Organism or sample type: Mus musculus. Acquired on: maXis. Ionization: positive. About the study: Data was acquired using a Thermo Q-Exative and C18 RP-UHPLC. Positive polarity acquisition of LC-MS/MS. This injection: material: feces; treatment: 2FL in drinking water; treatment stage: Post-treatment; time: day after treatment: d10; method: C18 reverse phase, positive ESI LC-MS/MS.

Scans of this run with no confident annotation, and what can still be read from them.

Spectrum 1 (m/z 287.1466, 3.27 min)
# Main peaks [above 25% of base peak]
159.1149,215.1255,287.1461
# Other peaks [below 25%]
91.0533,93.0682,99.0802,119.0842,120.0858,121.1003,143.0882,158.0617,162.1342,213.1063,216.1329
C12H24NaO6+; most likely C12H24O6 as [M+Na]+. No structure assigned. A better scan would help confirm this.
Peak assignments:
- 91.0533: C7H7+
- 99.0802: C6H11O+
- 121.1003: C9H13+
- 215.1255: C9H20NaO4+ (loss of C3H4O2)
- 287.1461: C12H24NaO6+ (precursor)
Structure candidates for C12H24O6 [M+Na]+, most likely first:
- 3-[2-[2-(2-propoxyethoxy)ethoxy]ethoxy]propanoic acid, CCCOCCOCCOCCOCCC(=O)O, p=25%
- CC(O)COC(C)COC(C)COC(C)C(=O)O (in silico), p=4%
- CC(C)OCCOCCOCCOCCC(=O)O, p=3%
- other, p=68%

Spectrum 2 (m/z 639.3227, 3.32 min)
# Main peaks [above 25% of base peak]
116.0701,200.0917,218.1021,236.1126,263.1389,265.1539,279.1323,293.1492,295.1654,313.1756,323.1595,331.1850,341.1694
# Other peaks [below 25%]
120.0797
Best ion formula, uncertain: C30H47N4O11+.
Peak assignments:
- 116.0701: C5H10NO2+
- 120.0797: C8H10N+
- 200.0917: C9H14NO4+
- 218.1021: C9H16NO5+
- 236.1126: C9H18NO6+
- 263.1389: C14H19N2O3+
- 265.1539: C14H21N2O3+
- 279.1323: C14H19N2O4+
- 293.1492: C15H21N2O4+
- 295.1654: C15H23N2O4+
- 313.1756: C15H25N2O5+
- 323.1595: C16H23N2O5+
Structure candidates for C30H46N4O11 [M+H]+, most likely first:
- CC(C)CC(NC(=O)C(NCC(=O)C(O)C(O)C(O)CO)C(C)O)C(=O)NC(Cc1ccccc1)C(=O)N1CCCC1C(=O)O (in silico), p=14%
- other, p=86%

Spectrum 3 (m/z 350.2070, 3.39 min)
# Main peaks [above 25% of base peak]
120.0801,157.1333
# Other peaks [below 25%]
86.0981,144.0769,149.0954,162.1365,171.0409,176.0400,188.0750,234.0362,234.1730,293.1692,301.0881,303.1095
Best ion formula, uncertain: C18H28N3O4+. Much of the strong signal is not assigned to this ion.

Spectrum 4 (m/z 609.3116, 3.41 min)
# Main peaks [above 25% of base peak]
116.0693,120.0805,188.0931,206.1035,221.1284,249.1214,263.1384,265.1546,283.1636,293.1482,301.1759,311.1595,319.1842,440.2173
C29H45N4O10+; most likely C29H44N4O10 as [M+H]+. No structure assigned. Class: Carboxylic acids and derivatives.
Peak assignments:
- 120.0805: C8H10N+
- 188.0931: C8H14NO4+
- 206.1035: C8H16NO5+
- 221.1284: C12H17N2O2+
- 249.1214: C13H17N2O3+
- 263.1384: C14H19N2O3+
- 265.1546: C14H21N2O3+
- 283.1636: C14H23N2O4+
- 293.1482: C15H21N2O4+
- 301.1759: C14H25N2O5+
- 311.1595: C15H23N2O5+
- 319.1842: C14H27N2O6+

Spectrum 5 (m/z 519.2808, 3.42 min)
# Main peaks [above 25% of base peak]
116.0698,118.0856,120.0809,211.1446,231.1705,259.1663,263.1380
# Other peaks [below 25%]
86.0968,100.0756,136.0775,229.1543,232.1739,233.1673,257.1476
C26H39N4O7+; most likely C26H38N4O7 as [M+H]+. No structure assigned. A better scan would help confirm this.
Peak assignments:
- 86.0968: C5H12N+
- 100.0756: C5H10NO+
- 116.0698: C5H10NO2+
- 118.0856: C5H12NO2+
- 120.0809: C8H10N+
- 211.1446: C11H19N2O2+
- 229.1543: C11H21N2O3+
- 231.1705: C11H23N2O3+
- 259.1663: C12H23N2O4+
- 263.1380: C14H19N2O3+

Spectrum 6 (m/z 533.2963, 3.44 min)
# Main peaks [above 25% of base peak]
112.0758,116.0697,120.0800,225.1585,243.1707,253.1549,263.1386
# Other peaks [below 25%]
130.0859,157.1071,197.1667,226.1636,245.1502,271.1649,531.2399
C27H41N4O7+; most likely C27H40N4O7 as [M+H]+. No structure assigned.
Peak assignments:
- 112.0758: C6H10NO+
- 116.0697: C5H10NO2+
- 120.0800: C8H10N+
- 130.0859: C6H12NO2+
- 157.1071: C6H13N4O+
- 225.1585: C12H21N2O2+
- 243.1707: C12H23N2O3+
- 245.1502: C11H21N2O4+
- 253.1549: C13H21N2O3+
- 263.1386: C14H19N2O3+
- 271.1649: C13H23N2O4+

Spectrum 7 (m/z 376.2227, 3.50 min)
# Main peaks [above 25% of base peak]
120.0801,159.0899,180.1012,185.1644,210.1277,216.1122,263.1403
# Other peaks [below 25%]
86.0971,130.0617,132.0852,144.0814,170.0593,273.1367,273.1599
Best ion formula, uncertain: C20H30N3O4+.
Peak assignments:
- 86.0971: C5H12N+
- 120.0801: C8H10N+
- 130.0617: C4H8N3O2+
- 144.0814: C10H10N+
- 170.0593: C11H8NO+
- 180.1012: C10H14NO2+
- 185.1644: C10H21N2O+
- 210.1277: C15H16N+
- 216.1122: C12H14N3O+
- 263.1403: C14H19N2O3+
- 273.1367: C19H17N2+
- 273.1599: C16H21N2O2+

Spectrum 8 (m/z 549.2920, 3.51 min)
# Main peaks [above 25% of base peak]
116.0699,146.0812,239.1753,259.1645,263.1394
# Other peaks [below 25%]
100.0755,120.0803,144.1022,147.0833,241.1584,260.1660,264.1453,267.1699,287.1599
Best ion formula, uncertain: C27H41N4O8+.
Peak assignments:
- 100.0755: C5H10NO+
- 116.0699: C5H10NO2+
- 120.0803: C8H10N+
- 144.1022: C7H14NO2+
- 146.0812: C6H12NO3+
- 239.1753: C13H23N2O2+
- 241.1584: C17H21O+
- 259.1645: C12H23N2O4+
- 263.1394: C14H19N2O3+
- 267.1699: C14H23N2O3+
- 287.1599: C13H23N2O5+

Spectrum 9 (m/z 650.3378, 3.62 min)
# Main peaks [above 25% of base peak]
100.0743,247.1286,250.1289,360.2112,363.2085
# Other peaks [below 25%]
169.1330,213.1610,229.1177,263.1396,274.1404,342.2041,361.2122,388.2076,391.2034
C31H48N5O10+; most likely C31H47N5O10 as [M+H]+. No structure assigned. Class: Carboxylic acids and derivatives.
Peak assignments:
- 169.1330: C9H17N2O+
- 213.1610: C11H21N2O2+
- 229.1177: C10H17N2O4+
- 247.1286: C10H19N2O5+
- 263.1396: C14H19N2O3+
- 274.1404: C11H20N3O5+
- 388.2076: C17H30N3O7+
- 391.2034: C12H31N4O10+

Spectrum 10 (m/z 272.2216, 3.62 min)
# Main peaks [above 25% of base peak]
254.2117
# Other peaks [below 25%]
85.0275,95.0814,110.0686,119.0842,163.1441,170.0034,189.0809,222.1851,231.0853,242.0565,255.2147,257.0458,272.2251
C15H30NO3+; most likely C15H29NO3 as [M+H]+. No structure assigned.

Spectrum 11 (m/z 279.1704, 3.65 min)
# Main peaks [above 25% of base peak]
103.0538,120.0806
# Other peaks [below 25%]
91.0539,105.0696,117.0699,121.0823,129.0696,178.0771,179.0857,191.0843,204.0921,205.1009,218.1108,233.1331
[M+H]+ of C15H22N2O3; a weak lead is Phenylalanylisoleucine, CCC(C)C(NC(=O)C(N)Cc1ccccc1)C(=O)O or something close to it. Class: Carboxylic acids and derivatives.
Peak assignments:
- 91.0539: C7H7+
- 103.0538: C8H7+
- 105.0696: C8H9+
- 117.0699: C9H9+
- 120.0806: C8H10N+
- 129.0696: C10H9+
- 179.0857: C14H11+

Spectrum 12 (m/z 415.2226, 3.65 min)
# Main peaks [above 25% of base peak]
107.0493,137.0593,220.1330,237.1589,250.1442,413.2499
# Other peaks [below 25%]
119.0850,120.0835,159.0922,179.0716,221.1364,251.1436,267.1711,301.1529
C23H31N2O5+; most likely C23H30N2O5 as [M+H]+. No structure assigned.
Peak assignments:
- 107.0493: C7H7O+
- 119.0850: C9H11+
- 137.0593: C8H9O2+
- 159.0922: C10H11N2+
- 179.0716: C10H11O3+
- 220.1330: C13H18NO2+
- 237.1589: C13H21N2O2+
- 250.1442: C14H20NO3+
- 251.1436: C18H19O+
- 267.1711: C14H23N2O3+
- 301.1529: C17H21N2O3+
Structure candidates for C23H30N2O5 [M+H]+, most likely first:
- COc1cc(CCC(=O)NCCCCNC(=O)CCc2ccc(O)cc2)ccc1O (in silico), p=20%
- other, p=80%

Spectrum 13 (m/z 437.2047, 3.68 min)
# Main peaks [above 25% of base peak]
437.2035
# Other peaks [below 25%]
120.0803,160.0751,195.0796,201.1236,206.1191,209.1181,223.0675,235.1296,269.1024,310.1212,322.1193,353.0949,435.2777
Best ion formula, uncertain: C23H30N2NaO5+. Another ion of the same compound would help confirm this.
Peak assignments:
- 120.0803: C8H10N+
- 160.0751: C10H10NO+
- 206.1191: C12H16NO2+
- 209.1181: C12H17O3+
- 223.0675: C8H12N2NaO4+
- 437.2035: C23H30N2NaO5+ (precursor)

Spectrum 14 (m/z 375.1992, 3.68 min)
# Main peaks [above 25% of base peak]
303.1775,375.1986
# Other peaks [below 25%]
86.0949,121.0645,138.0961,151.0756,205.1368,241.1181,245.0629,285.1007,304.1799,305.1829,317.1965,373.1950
C16H32NaO8+; most likely C16H32O8 as [M+Na]+. No structure assigned. A better scan would help confirm this.
Peak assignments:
- 151.0756: C9H11O2+
- 303.1775: C13H28NaO6+ (loss of C3H4O2)
- 317.1965: C16H29O6+ (loss of H3NaO2)
Structure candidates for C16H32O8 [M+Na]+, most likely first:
- CCCOCCOCCOCCOCCOCCOCCC(=O)O, p=9%
- CC(C)OCCOCCOCCOCCOCCOCCC(=O)O, p=4%
- other, p=87%

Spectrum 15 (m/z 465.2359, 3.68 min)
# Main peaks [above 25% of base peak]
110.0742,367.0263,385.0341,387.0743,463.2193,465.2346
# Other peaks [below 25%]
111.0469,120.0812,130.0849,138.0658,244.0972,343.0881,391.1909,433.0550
Best ion formula, uncertain: C25H34N2NaO5+. Another ion of the same compound would help confirm this.

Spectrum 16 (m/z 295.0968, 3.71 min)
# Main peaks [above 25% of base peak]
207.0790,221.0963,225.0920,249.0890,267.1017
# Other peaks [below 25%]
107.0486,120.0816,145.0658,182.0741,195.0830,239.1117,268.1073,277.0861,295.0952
Mass differences fit H2O to 277.0861, CO to 267.1017, C2H2O3 to 221.0963. Small ions: 120.0816 C8H10N+. Possible markers: 120.0816 (phenylalanine immonium).

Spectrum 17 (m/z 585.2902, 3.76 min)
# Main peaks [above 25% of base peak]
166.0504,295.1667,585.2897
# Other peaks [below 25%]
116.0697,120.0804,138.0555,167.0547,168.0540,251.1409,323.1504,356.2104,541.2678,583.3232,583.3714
Small ions: 120.0804 C8H10N+, 116.0697 C5H10NO2+. Possible markers: 120.0804 (phenylalanine immonium).

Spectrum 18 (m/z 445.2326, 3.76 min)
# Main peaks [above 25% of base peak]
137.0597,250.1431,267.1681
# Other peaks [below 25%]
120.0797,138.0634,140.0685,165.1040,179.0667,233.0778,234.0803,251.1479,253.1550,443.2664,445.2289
Best ion formula, uncertain: C24H33N2O6+.
Peak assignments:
- 120.0797: C8H10N+
- 137.0597: C8H9O2+
- 179.0667: C5H11N2O5+
- 233.0778: C8H13N2O6+
- 250.1431: C14H20NO3+
- 253.1550: C13H21N2O3+
- 445.2289: C24H33N2O6+ (precursor)
Structure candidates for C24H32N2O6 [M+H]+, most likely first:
- JBIR-94, COc1cc(CCC(=O)NCCCCNC(=O)CCc2ccc(O)c(OC)c2)ccc1O, p=40%
- other, p=60%

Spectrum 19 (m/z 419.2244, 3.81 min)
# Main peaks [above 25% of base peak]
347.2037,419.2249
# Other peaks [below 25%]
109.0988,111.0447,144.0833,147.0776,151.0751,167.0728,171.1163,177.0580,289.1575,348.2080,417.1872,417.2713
C18H36NaO9+; most likely C18H36O9 as [M+Na]+. No structure assigned. Class: Carboxylic acids and derivatives. A better scan would help confirm this.
Peak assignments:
- 151.0751: C9H11O2+
- 419.2249: C18H36NaO9+ (precursor)
Structure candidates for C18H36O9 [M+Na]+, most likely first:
- CCCOCCOCCOCCOCCOCCOCCOCCC(=O)O, p=5%
- O=C(O)CCOCCCOCCCOCCCOCCCOCC(O)CO (in silico), p=3%
- CC(C)OCCOCCOCCOCCOCCOCCOCCC(=O)O, p=3%
- other, p=89%

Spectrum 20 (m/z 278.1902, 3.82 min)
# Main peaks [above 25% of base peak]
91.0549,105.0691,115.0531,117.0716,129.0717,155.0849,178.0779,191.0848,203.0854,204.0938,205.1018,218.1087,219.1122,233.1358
Composition C20H24N+; not identified further. Much of the strong signal is not assigned to this ion.

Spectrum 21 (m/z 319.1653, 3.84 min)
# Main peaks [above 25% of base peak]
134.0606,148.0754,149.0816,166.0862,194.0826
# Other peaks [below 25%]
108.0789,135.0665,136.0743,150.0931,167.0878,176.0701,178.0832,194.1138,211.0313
C17H23N2O4+; most likely C17H22N2O4 as [M+H]+. No structure assigned.
Peak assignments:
- 134.0606: C8H8NO+
- 148.0754: C9H10NO+
- 166.0862: C9H12NO2+
- 176.0701: C10H10NO2+
- 194.0826: C10H12NO3+

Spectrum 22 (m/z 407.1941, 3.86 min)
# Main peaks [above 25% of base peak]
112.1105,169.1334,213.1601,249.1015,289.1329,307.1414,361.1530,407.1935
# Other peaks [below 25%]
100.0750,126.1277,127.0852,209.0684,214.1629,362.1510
Best ion formula, uncertain: C22H28N2NaO4+. A better scan would help confirm this.
Peak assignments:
- 100.0750: C5H10NO+
- 126.1277: C8H16N+
- 169.1334: C9H17N2O+
- 209.0684: C11H10N2NaO+
- 307.1414: C17H20N2NaO2+
- 361.1530: C20H22N2NaO3+ (loss of C2H6O)
- 407.1935: C22H28N2NaO4+ (precursor)

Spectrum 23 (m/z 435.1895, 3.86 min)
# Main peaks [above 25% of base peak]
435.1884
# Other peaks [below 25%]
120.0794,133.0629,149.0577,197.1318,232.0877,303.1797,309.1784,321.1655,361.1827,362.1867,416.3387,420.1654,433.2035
Best ion formula, uncertain: C23H28N2NaO5+. Another ion of the same compound would help confirm this.

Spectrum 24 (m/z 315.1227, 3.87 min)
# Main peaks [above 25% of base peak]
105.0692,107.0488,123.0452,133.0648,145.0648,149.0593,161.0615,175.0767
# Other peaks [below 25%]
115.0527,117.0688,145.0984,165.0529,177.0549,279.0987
Small ions: 123.0452 C7H7O2+.

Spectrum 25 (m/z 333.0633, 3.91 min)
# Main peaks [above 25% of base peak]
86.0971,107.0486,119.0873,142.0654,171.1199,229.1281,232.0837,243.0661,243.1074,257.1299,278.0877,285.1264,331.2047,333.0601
Composition C12H14N4NaO4S+; not identified further. Another ion of the same compound would help confirm this.

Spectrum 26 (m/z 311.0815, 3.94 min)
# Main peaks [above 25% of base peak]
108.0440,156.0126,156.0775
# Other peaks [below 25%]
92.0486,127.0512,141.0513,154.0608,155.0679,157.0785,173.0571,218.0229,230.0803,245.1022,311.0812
[M+H]+ of C12H14N4O4S, probably Sulfadimethoxine, COc1cc(NS(=O)(=O)c2ccc(N)cc2)nc(OC)n1. Class: Benzene and substituted derivatives.
Peak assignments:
- 92.0486: C6H6N+ (piece *c1ccc(N)cc1)
- 108.0440: C6H6NO+
- 127.0512: C5H7N2O2+
- 154.0608: C6H8N3O2+ (piece *Nc1cc(OC)nc(OC)n1)
- 156.0126: C6H6NO2S+ (piece *S(=O)(=O)c1ccc(N)cc1)
- 156.0775: C6H10N3O2+ (piece *Nc1cc(OC)nc(OC)n1)
- 173.0571: C6H9N2O4+
- 218.0229: C6H8N3O4S+ (piece *S(=O)(=O)Nc1cc(OC)nc(OC)n1)
- 245.1022: C12H13N4O2+ (loss of H2O2S)
- 311.0812: C12H15N4O4S+ (precursor)
Structure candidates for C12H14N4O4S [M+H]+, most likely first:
- Sulfadimethoxine, COc1cc(NS(=O)(=O)c2ccc(N)cc2)nc(OC)n1, p=75%
- sulphamoprine, COc1cc(OC)nc(NS(=O)(=O)c2ccc(N)cc2)n1, p=9%
- Sulfadoxine, COc1ncnc(NS(=O)(=O)c2ccc(N)cc2)c1OC, p=5%
- other, p=11%

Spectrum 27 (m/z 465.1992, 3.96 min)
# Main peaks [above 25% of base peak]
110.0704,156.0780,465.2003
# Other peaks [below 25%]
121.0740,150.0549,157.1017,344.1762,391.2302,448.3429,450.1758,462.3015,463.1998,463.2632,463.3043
C24H30N2NaO6+; most likely C24H30N2O6 as [M+Na]+. No structure assigned. Another ion of the same compound would help confirm this.
Peak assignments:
- 121.0740: C5H10N2Na+
- 150.0549: C8H8NO2+
- 156.0780: C9H11NNa+
- 157.1017: C12H13+
- 465.2003: C24H30N2NaO6+ (precursor)

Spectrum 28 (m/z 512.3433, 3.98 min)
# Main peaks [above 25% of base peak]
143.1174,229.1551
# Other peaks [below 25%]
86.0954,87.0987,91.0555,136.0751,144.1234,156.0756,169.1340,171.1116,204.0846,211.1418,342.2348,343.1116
Best ion formula, uncertain: C25H46N5O6+. A better scan would help confirm this.
Peak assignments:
- 86.0954: C5H12N+
- 91.0555: C7H7+
- 136.0751: C8H10NO+
- 143.1174: C7H15N2O+
- 156.0756: C6H10N3O2+
- 169.1340: C9H17N2O+
- 211.1418: C6H19N4O4+
- 229.1551: C11H21N2O3+
- 342.2348: C12H32N5O6+

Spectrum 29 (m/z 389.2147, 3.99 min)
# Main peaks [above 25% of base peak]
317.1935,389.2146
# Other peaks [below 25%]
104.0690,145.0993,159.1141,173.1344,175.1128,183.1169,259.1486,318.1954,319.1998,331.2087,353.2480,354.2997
C17H34NaO8+; most likely C17H34O8 as [M+Na]+. No structure assigned. A better scan would help confirm this.
Peak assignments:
- 183.1169: C14H15+
Structure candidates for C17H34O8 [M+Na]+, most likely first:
- CCCCOCCOCCOCCOCCOCCOCCC(=O)O, p=23%
- other, p=77%
